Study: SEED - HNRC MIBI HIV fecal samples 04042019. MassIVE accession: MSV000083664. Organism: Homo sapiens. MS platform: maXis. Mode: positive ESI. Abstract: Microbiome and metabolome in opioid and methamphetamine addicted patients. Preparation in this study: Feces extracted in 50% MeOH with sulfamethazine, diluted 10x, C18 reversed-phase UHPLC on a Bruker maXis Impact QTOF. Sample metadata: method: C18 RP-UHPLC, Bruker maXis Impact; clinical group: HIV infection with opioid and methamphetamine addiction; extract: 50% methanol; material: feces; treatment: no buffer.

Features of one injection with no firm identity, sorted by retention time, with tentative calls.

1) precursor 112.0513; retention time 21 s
67.029 [5] [C3H3N2+ loss of CH3NO] 94.040 [14] [C4H4N3+ loss of H2O] 95.025 [100] [C4H3N2O+ loss of NH3] 95.048 [3] 96.027 [12] 112.051 [18] [C4H6N3O+ precursor]
Identity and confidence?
Tentatively Cytosine, N=c1ccnc(O)[nH]1 (C4H5N3O, [M+H]+). Estimated probability 0.52.
Possible structures for C4H5N3O [M+H]+ (probability): Cytosine, N=c1ccnc(O)[nH]1 (52%); 4-methanimidoyl-1,3-dihydroimidazol-2-one, N=Cc1c[nH]c(=O)[nH]1 (6%); Isocytosine, Nc1nc(=O)cc[nH]1 (6%); not listed (36%)

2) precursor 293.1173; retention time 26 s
84.082 [10] [C5H10N+] 88.022 [33] [C3H6NS+] 120.081 [19] [C8H10N+ loss of C3H11NO5S] 121.085 [4] 123.046 [5] [C7H7O2+ loss of C4H14N2O3S] 123.077 [4] [C3H11N2O3+ loss of C8H10O2S] 126.092 [9] [C7H12NO+ loss of C4H9NO4S] 128.108 [4] 129.105 [7] 130.052 [9] 134.028 [100] [C4H8NO2S+ loss of C7H13NO3] 135.030 [8] 136.039 [5] [C7H6NO2+ loss of C4H15NO3S] 140.070 [6] [C7H10NO2+ loss of C4H11NO3S] 158.082 [6] [C7H12NO3+ loss of C4H9NO2S] 160.044 [13] [C6H10NO2S+ loss of C5H11NO3] 161.070 [4] [C9H9N2O+ loss of C2H12O4S] 172.097 [21] [C8H14NO3+ loss of C3H7NO2S] 210.114 [6] 223.076 [13] [C7H15N2O4S+ loss of C4H6O] 230.141 [9] [C11H20NO4+ loss of HNOS] 276.142 [4]
Identity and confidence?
Ion C11H21N2O5S+, likely [M+H]+ of C11H20N2O5S; structure open. Class: Carboxylic acids and derivatives. Estimated probability 0.89.

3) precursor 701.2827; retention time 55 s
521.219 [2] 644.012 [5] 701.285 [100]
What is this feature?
Best ion formula, uncertain: C27H50NaO19+. Another ion of the same compound would help confirm this.

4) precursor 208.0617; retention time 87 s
79.054 [1] 89.040 [2] 92.050 [3] 96.045 [2] 107.050 [1] 116.050 [13] [C8H6N+ loss of C2H4O4] 117.054 [1] 120.045 [2] 134.061 [16] [C8H8NO+ loss of C2H2O3] 135.064 [2] 144.045 [34] [C9H6NO+ loss of CH2O2 + H2O] 145.048 [3] 146.052 [1] 148.041 [6] [C8H6NO2+ loss of C2H4O2] 162.056 [100] [C9H8NO2+ loss of CH2O2] 163.060 [7] 164.061 [1]
What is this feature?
Ion C10H10NO4+, likely [M+H]+ of C10H9NO4; structure open. Class: Indoles and derivatives. A better scan would help confirm this. Estimated probability 0.91.
Possible structures for C10H9NO4 [M+H]+ (probability): 2-(7-hydroxy-2-oxo-1,3-dihydroindol-3-yl)acetic acid, O=C(O)CC1C(=O)Nc2c(O)cccc21 (12%); 2-(6-hydroxy-2-oxo-1,3-dihydroindol-3-yl)acetic acid, O=C(O)CC1C(=O)Nc2cc(O)ccc21 (4%); 2-(5-hydroxy-2-oxo-1,3-dihydroindol-3-yl)acetic acid, O=C(O)CC1C(=O)Nc2ccc(O)cc21 (in silico) (3%); not listed (81%)

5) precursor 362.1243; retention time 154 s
72.081 [17] [C4H10N+] 86.098 [14] [C5H12N+] 110.073 [15] 114.039 [36] 120.082 [25] [C8H10N+] 160.044 [82] 183.085 [16] 189.091 [23] [C12H13O2+ loss of C6H7NO5] 197.130 [19] 207.081 [37] [C15H11O+ loss of C3H9NO6] 211.077 [19] [C14H11O2+ loss of C4H9NO5] 221.063 [14] 235.076 [100] [C16H11O2+ loss of C2H9NO5] 236.079 [31] 239.071 [41] [C15H11O3+ loss of C3H9NO4] 243.133 [17] 253.087 [81] [C16H13O3+ loss of C2H7NO4] 254.091 [23] 257.079 [15] [C15H13O4+ loss of C3H7NO3] 281.081 [41] [C17H13O4+ loss of CH7NO3] 299.094 [24] [C17H15O5+ loss of CH5NO2] 305.157 [30]
Annotation?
Best ion formula, uncertain: C18H20NO7+. Estimated probability 0.53.

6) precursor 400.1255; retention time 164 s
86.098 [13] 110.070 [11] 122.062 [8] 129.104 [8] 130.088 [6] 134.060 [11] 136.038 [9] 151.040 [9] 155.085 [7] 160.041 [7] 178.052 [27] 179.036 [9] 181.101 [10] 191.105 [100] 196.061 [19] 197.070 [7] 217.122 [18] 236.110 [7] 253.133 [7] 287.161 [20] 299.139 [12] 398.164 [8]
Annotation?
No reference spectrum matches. No formula scored well. Small ions: 86.098 C5H12N+.

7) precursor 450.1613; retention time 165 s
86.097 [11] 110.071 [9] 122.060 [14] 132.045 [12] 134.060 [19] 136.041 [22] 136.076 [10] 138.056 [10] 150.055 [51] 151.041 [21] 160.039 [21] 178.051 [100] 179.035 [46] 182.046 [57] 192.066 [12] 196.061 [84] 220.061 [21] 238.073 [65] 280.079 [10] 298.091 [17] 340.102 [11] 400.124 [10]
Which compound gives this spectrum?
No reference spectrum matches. Candidate ion formulas, none certain: C18H28NO12+ (score 0.49, explains 100%). Small ions: 86.097 C5H12N+.

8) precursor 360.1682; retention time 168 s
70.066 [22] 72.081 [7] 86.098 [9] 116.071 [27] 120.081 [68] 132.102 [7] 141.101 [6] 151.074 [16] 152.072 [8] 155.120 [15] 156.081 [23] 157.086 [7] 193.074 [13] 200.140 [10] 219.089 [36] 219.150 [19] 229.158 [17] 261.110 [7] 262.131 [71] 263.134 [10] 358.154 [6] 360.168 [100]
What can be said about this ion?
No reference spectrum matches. No formula scored well. Mass differences fit C2H8NO4P to 219.150. Small ions: 155.120 C8H15N2O+, 116.071 C5H10NO2+, 86.098 C5H12N+, 72.081 C4H10N+, 70.066 C4H8N+. Commonly read as 70.066 (proline immonium), though other structures fit.

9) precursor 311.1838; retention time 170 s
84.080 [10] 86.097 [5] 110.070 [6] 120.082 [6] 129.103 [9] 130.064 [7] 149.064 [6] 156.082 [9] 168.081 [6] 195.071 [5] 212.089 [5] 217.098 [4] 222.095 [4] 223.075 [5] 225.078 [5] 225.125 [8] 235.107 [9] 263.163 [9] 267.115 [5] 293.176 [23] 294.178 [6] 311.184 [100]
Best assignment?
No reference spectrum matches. No formula scored well. Mass differences fit H2O to 293.176. Small ions: 120.082 C8H10N+, 86.097 C5H12N+, 84.080 C5H10N+. Commonly read as 120.082 (phenylalanine immonium), 86.097 (leucine or isoleucine immonium), 84.080 (lysine or pipecolate immonium), though other structures fit.

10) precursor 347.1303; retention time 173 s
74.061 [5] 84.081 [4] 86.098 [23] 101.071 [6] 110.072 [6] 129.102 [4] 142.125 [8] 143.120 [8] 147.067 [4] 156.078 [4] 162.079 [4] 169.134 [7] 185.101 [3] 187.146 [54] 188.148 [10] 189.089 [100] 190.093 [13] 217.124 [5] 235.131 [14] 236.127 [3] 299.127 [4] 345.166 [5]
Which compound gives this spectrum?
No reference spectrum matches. No formula scored well. Small ions: 143.120 C7H15N2O+, 142.125 C8H16NO+, 101.071 C4H9N2O+, 86.098 C5H12N+, 74.061 C3H8NO+. Commonly read as 86.098 (leucine or isoleucine immonium), though other structures fit.

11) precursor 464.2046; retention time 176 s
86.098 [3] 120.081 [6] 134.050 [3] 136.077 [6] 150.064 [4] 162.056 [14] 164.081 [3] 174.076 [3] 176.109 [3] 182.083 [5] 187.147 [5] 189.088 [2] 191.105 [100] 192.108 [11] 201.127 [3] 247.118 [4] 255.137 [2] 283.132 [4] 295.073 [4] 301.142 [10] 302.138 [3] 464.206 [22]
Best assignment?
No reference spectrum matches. No formula scored well.

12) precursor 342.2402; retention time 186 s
70.067 [17] [C4H8N+] 86.097 [30] [C5H12N+] 116.073 [9] 124.076 [8] [C7H10NO+] 126.091 [9] [C7H12NO+] 134.098 [11] [C9H12N+] 146.061 [10] [C9H8NO+ loss of C8H24N2O3] 148.043 [7] 164.072 [11] [C9H10NO2+ loss of C8H22N2O2] 180.103 [9] [C10H14NO2+ loss of C7H18N2O2] 183.150 [7] [C10H19N2O+ loss of C7H13NO3] 185.169 [8] 192.036 [12] 197.099 [12] 204.064 [35] 207.051 [10] 211.147 [7] 220.030 [23] 229.156 [100] [C11H21N2O3+ loss of C6H11NO] 230.157 [16] 238.038 [14] 256.052 [7]
Annotation?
[M+H]+ of C17H31N3O4; a weak lead is diprotin A, CCC(C)C(N)C(=O)N1CCCC1C(=O)NC(C(=O)O)C(C)CC or something close to it. Estimated probability 0.59.
Possible structures for C17H31N3O4 [M+H]+ (probability): diprotin A, CCC(C)C(N)C(=O)N1CCCC1C(=O)NC(C(=O)O)C(C)CC (37%); Ile-Pro-Leu, CCC(C)C(N)C(=O)N1CCCC1C(=O)NC(CC(C)C)C(=O)O (7%); Leu-Pro-Ile, CCC(C)C(NC(=O)C1CCCN1C(=O)C(N)CC(C)C)C(=O)O (5%); Ile-Ile-Pro, CCC(C)C(N)C(=O)NC(C(=O)N1CCCC1C(=O)O)C(C)CC (5%); Ile-Leu-Pro, CCC(C)C(N)C(=O)NC(CC(C)C)C(=O)N1CCCC1C(=O)O (3%); not listed (43%)

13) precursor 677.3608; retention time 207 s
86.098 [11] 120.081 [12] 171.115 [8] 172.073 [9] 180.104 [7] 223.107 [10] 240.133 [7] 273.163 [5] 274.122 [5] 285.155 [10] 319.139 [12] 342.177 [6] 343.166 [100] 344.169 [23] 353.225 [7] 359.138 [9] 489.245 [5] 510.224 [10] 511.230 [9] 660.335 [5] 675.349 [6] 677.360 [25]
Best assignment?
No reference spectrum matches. Candidate ion formulas, none certain: C30H53N4O13+ (score 0.26, explains 100%); C35H53N2O11+ (score 0.12, explains 100%). Small ions: 86.098 C5H12N+.

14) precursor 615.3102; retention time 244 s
190.084 [8] 202.084 [22] 279.147 [5] 313.152 [11] 315.166 [7] 321.158 [6] 325.152 [15] 343.164 [5] 344.172 [9] [C20H23N3NaO+] 365.146 [31] 366.153 [31] 367.158 [12] 446.240 [5] 490.228 [36] 491.235 [30] 492.244 [22] 493.244 [5] 506.195 [6] 571.324 [5] [C32H44N4NaO4+ loss of CO2] 593.328 [6] 613.296 [15] 615.311 [100] [C33H44N4NaO6+ precursor]
Which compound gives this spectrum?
Ion C33H44N4NaO6+, likely [M+Na]+ of C33H44N4O6; structure open. Class: Tetrapyrroles and derivatives. Another ion of the same compound would help confirm this. Estimated probability 0.81.

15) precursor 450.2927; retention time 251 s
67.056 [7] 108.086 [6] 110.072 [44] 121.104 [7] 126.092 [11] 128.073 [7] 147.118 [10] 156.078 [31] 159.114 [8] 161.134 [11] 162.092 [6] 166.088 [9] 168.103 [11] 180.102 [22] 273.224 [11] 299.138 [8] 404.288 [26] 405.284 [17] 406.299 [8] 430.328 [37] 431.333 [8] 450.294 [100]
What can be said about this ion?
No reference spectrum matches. No formula scored well. Mass differences fit CH2O2 to 404.288. Small ions: 147.118 C11H15+, 128.073 C6H10NO2+, 67.056 C5H7+.

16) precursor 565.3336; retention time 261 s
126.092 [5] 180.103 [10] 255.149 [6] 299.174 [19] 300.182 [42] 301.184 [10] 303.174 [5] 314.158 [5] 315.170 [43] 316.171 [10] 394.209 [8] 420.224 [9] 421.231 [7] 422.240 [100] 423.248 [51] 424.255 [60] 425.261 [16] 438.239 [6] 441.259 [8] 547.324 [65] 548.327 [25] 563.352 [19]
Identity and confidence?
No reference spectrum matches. Candidate ion formulas, none certain: C26H49N2O11+ (score 0.18, explains 92%). Mass differences fit H2O to 547.324.

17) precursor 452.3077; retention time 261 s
95.085 [4] [C7H11+] 107.085 [4] [C8H11+] 108.080 [3] [C7H10N+] 110.071 [38] [C5H8N3+] 112.086 [4] [C5H10N3+] 156.076 [33] [C6H10N3O2+] 166.088 [6] [C9H12NO2+] 180.102 [13] [C10H14NO2+] 191.103 [4] [C7H15N2O4+] 251.175 [3] [C14H23N2O2+] 283.202 [5] [C15H27N2O3+ loss of C9H15NO2] 301.151 [3] 337.214 [4] 355.219 [4] 404.287 [4] [C23H38N3O3+ loss of CH4O2] 406.305 [27] [C23H40N3O3+ loss of CH2O2] 407.305 [6] 408.320 [6] [C23H42N3O3+ loss of CO2] 431.331 [62] 432.338 [13] 450.292 [8] 452.309 [100] [C24H42N3O5+ precursor]
Best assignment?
Ion C24H42N3O5+, likely [M+H]+ of C24H41N3O5; structure open. A better scan would help confirm this. Estimated probability 0.70.

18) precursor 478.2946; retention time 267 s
172.074 [9] 180.099 [12] 184.076 [15] [C12H10NO+] 207.074 [9] 212.071 [9] [C13H10NO2+] 219.076 [11] 284.201 [23] [C19H26NO+ loss of C8H18O3S] 285.196 [50] 286.198 [12] 292.168 [9] 310.178 [16] 327.206 [11] 328.190 [9] [C20H26NO3+ loss of C7H18OS] 345.214 [100] 346.219 [29] 380.331 [100] [C27H42N+ loss of H2O4S] 381.334 [27] 382.343 [24] 398.339 [34] [C27H44NO+ loss of SO3] 399.339 [10] 400.348 [12] 478.296 [43] [C27H44NO4S+ precursor]
Best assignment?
Best ion formula, uncertain: C27H44NO4S+. A better scan would help confirm this. Estimated probability 0.64.

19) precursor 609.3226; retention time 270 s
124.076 [4] [C7H10NO+] 164.070 [3] 180.101 [100] [C10H14NO2+] 181.105 [12] 182.081 [5] [C9H12NO3+] 287.137 [4] 303.168 [30] 304.171 [6] 305.180 [2] 317.147 [3] 361.175 [1] 484.240 [8] [C26H34N3O6+ loss of C7H11NO] 485.244 [3] 571.319 [2]
What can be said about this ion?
Ion C33H45N4O7+, likely [M+H]+ of C33H44N4O7; structure open. A better scan would help confirm this. Estimated probability 0.81.
Possible structures for C33H44N4O7 [M+H]+ (probability): CCC1=C(C)C(Cc2[nH]c(Cc3[nH]c(CC4NC(=O)C(C)=C4CCO)c(C)c3CCC(=O)O)c(CCC(=O)O)c2C)NC1=O (25%); CC=C1C(=O)NC(Cc2[nH]c(Cc3[nH]c(=CC4NC(=O)C(C)C4CC)c(=CO)c3CCC(=O)O)c(CCC(=O)O)c2C)C1C (3%); CCC1C(=O)NC(Cc2[nH]c(Cc3[nH]c(C=C4NC(=O)C(C)C4CC)c(C)c3CCC(=O)O)c(CCC(=O)O)c2C)C1=CO (3%); not listed (69%)

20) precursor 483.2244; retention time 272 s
108.081 [13] 150.091 [13] 180.103 [24] 184.073 [12] 250.101 [100] [C17H13FN+] 251.104 [20] 276.117 [41] [C19H15FN+] 277.121 [18] 287.175 [25] 292.148 [69] 293.152 [11] 315.167 [73] [C18H23N2O3+ loss of C9H9FO2] 316.172 [14] 360.140 [11] 362.153 [16] 380.162 [27] 422.210 [27] 424.152 [15] [C24H23FNO5+ loss of C3H9N] 440.219 [87] 441.222 [27] 466.198 [37] 467.200 [11]
What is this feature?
Tentatively CC(C)c1c(C(N)=O)c(-c2ccccc2)c(-c2ccc(F)cc2)n1CCC(O)CC(O)CC(=O)O (C27H31FN2O5, [M+H]+). Estimated probability 0.68.
Possible structures (probability): CC(C)c1c(C(N)=O)c(-c2ccccc2)c(-c2ccc(F)cc2)n1CCC(O)CC(O)CC(=O)O as [M+H]+ (68%); CC(C)n1c(CCC(O)CC(O)CC(=O)O)c(-c2ccc(F)cc2)c(-c2ccccc2)c1C(N)=O as [M+H]+ (4%); CC(C)c1c(C(=O)O)c(-c2ccccc2)c(-c2ccc(F)cc2)n1CCC1CC(O)CC(=O)O1 as [M+NH4]+ (4%); not listed (24%)

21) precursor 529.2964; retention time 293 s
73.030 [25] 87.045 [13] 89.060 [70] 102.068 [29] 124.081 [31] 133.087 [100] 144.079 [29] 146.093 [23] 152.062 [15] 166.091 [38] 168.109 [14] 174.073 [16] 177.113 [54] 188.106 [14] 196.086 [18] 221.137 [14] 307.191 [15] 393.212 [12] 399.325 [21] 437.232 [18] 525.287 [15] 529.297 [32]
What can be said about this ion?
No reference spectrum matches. No formula scored well. Small ions: 89.060 C4H9O2+, 87.045 C4H7O2+, 73.030 C3H5O2+. Commonly read as 89.060 (polyethylene glycol unit), though other structures fit.

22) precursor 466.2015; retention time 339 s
157.102 [4] 159.116 [4] [C12H15+] 263.113 [4] 264.080 [7] 276.082 [13] [C18H11FNO+ loss of C9H18O4] 277.086 [6] 287.207 [4] 292.151 [5] [C20H19FN+ loss of C7H10O5] 300.117 [4] [C21H15FN+ loss of C6H14O5] 302.097 [11] [C20H13FNO+ loss of C7H16O4] 306.128 [22] [C20H17FNO+ loss of C7H12O4] 307.131 [8] 318.129 [17] 320.146 [7] [C21H19FNO+ loss of C6H10O4] 362.152 [25] 363.163 [6] 395.293 [13] 397.304 [5] 406.180 [14] [C25H25FNO3+ loss of C2H4O2] 413.307 [4] 448.189 [4] [C27H27FNO4+ loss of H2O] 466.200 [100] [C27H29FNO5+ precursor]
Which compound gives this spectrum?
Ion C27H29FNO5+, likely [M+H]+ of C27H28FNO5; structure open. Estimated probability 0.89.
Possible structures (probability): CC(C)c1c(C(=O)O)c(-c2ccccc2)c(-c2ccc(F)cc2)n1CCC1CC(O)CC(=O)O1 as [M+H]+ (8%); CC(C)n1c(CCC2CC(O)CC(=O)O2)c(-c2ccc(F)cc2)c(-c2ccccc2)c1C(=O)O as [M+H]+ (7%); CC(C)c1c2c(c(-c3ccc(F)cc3)n1CCC(O)CC(O)CC(=O)O)-c1ccccc1C2=O as [M+H]+ (in silico) (7%); CC(C)c1c(C(=O)O)c(-c2ccccc2)c(-c2ccc(F)cc2)n1CCC(O)CC(O)CC(=O)O as [M+H-H2O]+ (4%); not listed (74%)
